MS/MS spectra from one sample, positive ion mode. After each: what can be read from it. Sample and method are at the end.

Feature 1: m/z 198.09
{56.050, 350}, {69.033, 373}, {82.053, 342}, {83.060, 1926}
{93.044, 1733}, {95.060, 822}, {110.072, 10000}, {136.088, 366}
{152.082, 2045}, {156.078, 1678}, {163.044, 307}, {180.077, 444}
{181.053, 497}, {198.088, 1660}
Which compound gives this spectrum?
Not annotated. Retention time: 546 s.

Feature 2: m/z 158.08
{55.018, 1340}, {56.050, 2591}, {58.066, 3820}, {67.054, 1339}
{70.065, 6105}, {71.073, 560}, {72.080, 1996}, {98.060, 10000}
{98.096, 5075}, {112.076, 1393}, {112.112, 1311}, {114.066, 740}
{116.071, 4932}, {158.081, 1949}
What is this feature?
By mass alone: 116.071 C5H10NO2+, 114.066 C4H8N3O+, 112.076 C6H10NO+, 98.096 C6H12N+, 98.060 C5H8NO+, 72.080 C4H10N+, 70.065 C4H8N+, 67.054 C5H7+, 58.066 C3H8N+, 56.050 C3H6N+, 55.018 C3H3O+. Often a marker: 70.065 (proline immonium); isomers are possible. Retention time: 546 s.

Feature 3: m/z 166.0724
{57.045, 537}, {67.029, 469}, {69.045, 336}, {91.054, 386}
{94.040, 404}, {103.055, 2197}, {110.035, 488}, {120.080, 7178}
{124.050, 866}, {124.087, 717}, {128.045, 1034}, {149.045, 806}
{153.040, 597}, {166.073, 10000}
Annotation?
By mass alone: 124.050 C5H6N3O+, 120.080 C8H10N+, 110.035 C4H4N3O+, 94.040 C4H4N3+, 91.054 C7H7+, 67.029 C3H3N2+, 57.045 C2H5N2+. Often a marker: 120.080 (phenylalanine immonium); isomers are possible. Retention time: 547 s.

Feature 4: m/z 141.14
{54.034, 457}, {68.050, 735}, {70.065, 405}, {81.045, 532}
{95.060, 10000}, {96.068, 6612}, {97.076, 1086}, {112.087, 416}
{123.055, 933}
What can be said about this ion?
By mass alone: 97.076 C5H9N2+, 68.050 C4H6N+. Retention time: 547 s.

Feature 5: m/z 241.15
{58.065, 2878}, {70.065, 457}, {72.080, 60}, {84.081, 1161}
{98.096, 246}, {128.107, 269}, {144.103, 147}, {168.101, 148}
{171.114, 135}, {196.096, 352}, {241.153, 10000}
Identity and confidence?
By mass alone: 98.096 C6H12N+, 84.081 C5H10N+, 70.065 C4H8N+, 58.065 C3H8N+. Often a marker: 84.081 (lysine or pipecolate immonium), 70.065 (proline immonium); isomers are possible. Retention time: 548 s.

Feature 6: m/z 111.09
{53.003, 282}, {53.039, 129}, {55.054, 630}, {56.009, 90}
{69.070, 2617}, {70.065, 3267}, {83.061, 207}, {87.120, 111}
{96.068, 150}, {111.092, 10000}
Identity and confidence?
By mass alone: 83.061 C4H7N2+, 70.065 C4H8N+, 69.070 C5H9+, 55.054 C4H7+. Often a marker: 70.065 (proline immonium); isomers are possible. Retention time: 548 s.

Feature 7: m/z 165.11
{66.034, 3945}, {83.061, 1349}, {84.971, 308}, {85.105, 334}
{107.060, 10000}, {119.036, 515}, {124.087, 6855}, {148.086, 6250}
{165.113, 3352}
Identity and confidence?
By mass alone: 83.061 C4H7N2+. Retention time: 548 s.

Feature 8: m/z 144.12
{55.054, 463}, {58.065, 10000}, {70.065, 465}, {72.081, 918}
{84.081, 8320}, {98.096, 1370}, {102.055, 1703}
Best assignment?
Unknown. Retention time: 549 s.

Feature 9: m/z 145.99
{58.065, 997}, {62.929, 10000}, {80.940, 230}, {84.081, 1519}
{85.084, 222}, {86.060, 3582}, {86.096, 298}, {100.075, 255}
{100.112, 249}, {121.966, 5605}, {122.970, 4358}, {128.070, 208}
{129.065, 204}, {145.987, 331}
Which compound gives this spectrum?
Reads as inorganic or metal-containing ion. Retention time: 549 s.

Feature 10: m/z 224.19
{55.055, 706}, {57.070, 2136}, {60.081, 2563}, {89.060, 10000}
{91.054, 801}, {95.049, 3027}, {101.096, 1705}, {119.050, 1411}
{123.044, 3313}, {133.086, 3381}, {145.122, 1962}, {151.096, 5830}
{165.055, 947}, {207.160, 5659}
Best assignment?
By mass alone: 60.081 C3H10N+. Retention time: 550 s.

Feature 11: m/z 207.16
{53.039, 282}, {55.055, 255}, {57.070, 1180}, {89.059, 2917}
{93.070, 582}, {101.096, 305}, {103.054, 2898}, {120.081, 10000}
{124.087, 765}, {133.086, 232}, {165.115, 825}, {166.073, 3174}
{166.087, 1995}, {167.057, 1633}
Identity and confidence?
By mass alone: 124.087 C6H10N3+, 120.081 C8H10N+, 89.059 C4H9O2+, 57.070 C4H9+. Often a marker: 120.081 (phenylalanine immonium), 89.059 (polyethylene glycol unit); isomers are possible. Retention time: 550 s.

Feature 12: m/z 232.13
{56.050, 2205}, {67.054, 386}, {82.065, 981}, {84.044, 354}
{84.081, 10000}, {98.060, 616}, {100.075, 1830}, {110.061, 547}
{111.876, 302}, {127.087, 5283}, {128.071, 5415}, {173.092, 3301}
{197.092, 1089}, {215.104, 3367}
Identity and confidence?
By mass alone: 173.092 C7H13N2O3+, 128.071 C6H10NO2+, 127.087 C6H11N2O+, 100.075 C5H10NO+, 98.060 C5H8NO+, 84.081 C5H10N+, 82.065 C5H8N+, 56.050 C3H6N+. Often a marker: 84.081 (lysine or pipecolate immonium); isomers are possible. Retention time: 550 s.

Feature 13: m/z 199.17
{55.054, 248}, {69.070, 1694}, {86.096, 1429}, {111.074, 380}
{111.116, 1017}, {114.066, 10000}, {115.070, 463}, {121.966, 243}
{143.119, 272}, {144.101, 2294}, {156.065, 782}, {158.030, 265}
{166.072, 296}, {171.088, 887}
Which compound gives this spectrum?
By mass alone: 111.116 C8H15+, 69.070 C5H9+. Retention time: 551 s.

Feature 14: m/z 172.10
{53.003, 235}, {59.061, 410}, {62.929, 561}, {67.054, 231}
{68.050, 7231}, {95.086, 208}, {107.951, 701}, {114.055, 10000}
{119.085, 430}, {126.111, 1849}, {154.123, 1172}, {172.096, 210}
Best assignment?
No annotation. Retention time: 551 s.

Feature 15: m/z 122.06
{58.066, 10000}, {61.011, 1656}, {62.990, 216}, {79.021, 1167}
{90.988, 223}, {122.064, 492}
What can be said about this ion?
By mass alone: 58.066 C3H8N+. Retention time: 551 s.

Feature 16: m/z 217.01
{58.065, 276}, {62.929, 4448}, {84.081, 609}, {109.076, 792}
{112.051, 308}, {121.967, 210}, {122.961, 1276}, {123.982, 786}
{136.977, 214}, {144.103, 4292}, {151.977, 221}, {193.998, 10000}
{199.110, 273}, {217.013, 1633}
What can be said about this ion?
Not annotated. Retention time: 552 s.

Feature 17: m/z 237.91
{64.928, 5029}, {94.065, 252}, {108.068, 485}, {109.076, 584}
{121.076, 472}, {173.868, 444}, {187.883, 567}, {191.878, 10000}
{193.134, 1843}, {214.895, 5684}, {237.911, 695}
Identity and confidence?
Reads as inorganic or metal-containing ion. Retention time: 553 s.

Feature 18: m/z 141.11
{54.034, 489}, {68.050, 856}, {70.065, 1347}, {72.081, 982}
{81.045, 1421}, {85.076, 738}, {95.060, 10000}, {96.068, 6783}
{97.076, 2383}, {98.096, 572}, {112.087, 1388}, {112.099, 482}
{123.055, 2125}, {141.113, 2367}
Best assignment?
By mass alone: 72.081 C4H10N+. Retention time: 553 s.

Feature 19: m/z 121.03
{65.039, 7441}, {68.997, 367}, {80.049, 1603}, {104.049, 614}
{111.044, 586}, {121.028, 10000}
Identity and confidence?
By mass alone: 65.039 C5H5+. Retention time: 553 s.

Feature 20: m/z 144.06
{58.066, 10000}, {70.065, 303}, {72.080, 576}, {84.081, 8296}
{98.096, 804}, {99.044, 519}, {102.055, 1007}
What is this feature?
By mass alone: 84.081 C5H10N+, 58.066 C3H8N+. Often a marker: 84.081 (lysine or pipecolate immonium); isomers are possible. Retention time: 553 s.

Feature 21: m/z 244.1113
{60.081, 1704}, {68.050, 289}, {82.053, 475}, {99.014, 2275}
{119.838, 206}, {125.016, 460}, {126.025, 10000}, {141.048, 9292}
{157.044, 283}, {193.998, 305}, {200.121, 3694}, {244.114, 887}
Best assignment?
By mass alone: 60.081 C3H10N+. Retention time: 554 s.

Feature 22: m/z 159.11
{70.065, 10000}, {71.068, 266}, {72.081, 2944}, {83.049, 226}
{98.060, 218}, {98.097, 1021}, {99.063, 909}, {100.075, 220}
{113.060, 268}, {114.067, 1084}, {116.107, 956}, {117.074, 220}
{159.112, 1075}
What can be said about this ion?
By mass alone: 98.097 C6H12N+. Retention time: 555 s.

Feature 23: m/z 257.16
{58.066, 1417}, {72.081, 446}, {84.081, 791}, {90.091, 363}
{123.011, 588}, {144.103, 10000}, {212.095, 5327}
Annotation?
By mass alone: 84.081 C5H10N+, 58.066 C3H8N+. Retention time: 555 s.

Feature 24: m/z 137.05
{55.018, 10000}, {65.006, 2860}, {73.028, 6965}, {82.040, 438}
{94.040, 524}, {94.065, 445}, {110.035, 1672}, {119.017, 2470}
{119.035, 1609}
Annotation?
Unknown. Retention time: 556 s.

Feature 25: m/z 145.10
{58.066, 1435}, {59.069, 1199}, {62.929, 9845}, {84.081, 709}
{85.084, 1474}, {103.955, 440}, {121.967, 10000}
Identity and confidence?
No annotation. Retention time: 556 s.

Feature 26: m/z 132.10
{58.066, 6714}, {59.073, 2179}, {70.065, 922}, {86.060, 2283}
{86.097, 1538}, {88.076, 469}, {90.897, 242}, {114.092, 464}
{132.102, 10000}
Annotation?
By mass alone: 88.076 C4H10NO+, 86.060 C4H8NO+, 70.065 C4H8N+, 58.066 C3H8N+. Retention time: 556 s.

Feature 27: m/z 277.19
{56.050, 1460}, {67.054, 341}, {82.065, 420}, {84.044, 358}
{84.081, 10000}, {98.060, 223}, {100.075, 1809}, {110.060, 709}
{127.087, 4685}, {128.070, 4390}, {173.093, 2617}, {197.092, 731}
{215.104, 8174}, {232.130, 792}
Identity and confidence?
By mass alone: 127.087 C6H11N2O+, 110.060 C6H8NO+, 100.075 C5H10NO+, 84.081 C5H10N+, 56.050 C3H6N+. Often a marker: 84.081 (lysine or pipecolate immonium); isomers are possible. Retention time: 556 s.

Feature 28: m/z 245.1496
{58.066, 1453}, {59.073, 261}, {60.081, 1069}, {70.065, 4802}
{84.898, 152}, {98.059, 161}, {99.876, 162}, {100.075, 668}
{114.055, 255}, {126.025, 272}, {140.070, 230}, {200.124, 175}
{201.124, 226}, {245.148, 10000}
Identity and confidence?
By mass alone: 114.055 C5H8NO2+, 100.075 C5H10NO+, 70.065 C4H8N+, 60.081 C3H10N+, 58.066 C3H8N+. Often a marker: 70.065 (proline immonium); isomers are possible. Retention time: 556 s.

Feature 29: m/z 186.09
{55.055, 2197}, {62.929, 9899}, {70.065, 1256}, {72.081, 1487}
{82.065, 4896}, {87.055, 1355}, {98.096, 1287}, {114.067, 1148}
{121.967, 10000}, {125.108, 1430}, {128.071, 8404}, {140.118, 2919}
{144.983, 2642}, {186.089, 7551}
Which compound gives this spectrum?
By mass alone: 98.096 C6H12N+, 82.065 C5H8N+, 72.081 C4H10N+, 70.065 C4H8N+, 55.055 C4H7+. Retention time: 556 s.

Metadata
Source: Homo sapiens
MS platform: Q Exactive
Preparation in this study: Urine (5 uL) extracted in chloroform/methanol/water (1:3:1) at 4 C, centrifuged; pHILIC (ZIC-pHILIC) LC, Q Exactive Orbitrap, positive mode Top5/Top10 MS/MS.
Extract: chloroform/methanol/water (1:3:1)
Clinical group: resistant hypertension patients
Smoking: NonSmoker
Material: urine
Method: pHILIC, Q Exactive, positive mode MS/MS
Data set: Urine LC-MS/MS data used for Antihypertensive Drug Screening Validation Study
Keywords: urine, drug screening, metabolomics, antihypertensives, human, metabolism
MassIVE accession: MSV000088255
